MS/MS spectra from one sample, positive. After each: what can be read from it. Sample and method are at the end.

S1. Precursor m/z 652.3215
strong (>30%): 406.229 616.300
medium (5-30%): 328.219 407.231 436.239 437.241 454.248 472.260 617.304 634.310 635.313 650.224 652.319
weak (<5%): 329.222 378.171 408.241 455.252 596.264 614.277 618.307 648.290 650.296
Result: Ranked ion formulas (unconfirmed): C38H46F3NO3P+ (87% of fragment height); C36H44F2N3O6+ (81% of fragment height). RT 1.7 min.

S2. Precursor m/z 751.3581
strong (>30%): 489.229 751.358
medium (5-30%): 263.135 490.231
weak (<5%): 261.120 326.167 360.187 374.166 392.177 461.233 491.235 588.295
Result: Ranked ion formulas (unconfirmed): C39H51N4O11+ (97% of fragment height). RT 2.7 min.

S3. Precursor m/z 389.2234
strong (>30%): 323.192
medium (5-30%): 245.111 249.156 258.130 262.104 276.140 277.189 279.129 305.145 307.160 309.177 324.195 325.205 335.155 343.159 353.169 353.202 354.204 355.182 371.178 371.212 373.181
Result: Losses from the precursor: CH2O2 + H2O to 325.205. Ranked ion formulas (unconfirmed): C17H33N4O4S+ (66% of fragment height). RT 1.6 min.

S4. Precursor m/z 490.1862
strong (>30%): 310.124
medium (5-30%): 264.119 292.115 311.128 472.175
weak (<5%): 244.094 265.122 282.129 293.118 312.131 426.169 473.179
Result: Ranked ion formulas (unconfirmed): C26H27F3NO5+ (91% of fragment height). RT 0.7 min.

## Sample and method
Source: Streptomyces sp. S29 and Aspergillus niger
Mass spectrometer: Bruker maXis II
Preparation in this study: Sec-butanol extracts of ISP2 cultures, desferrioxamine-rich fractions, LC-MS on a Bruker maXis II.
Treatment: co-culture with Aspergillus niger
Medium: ISP2
Dataset: Lupine rhizosphere culture collection - Streptomyces sp. S29 coculture dataset
MassIVE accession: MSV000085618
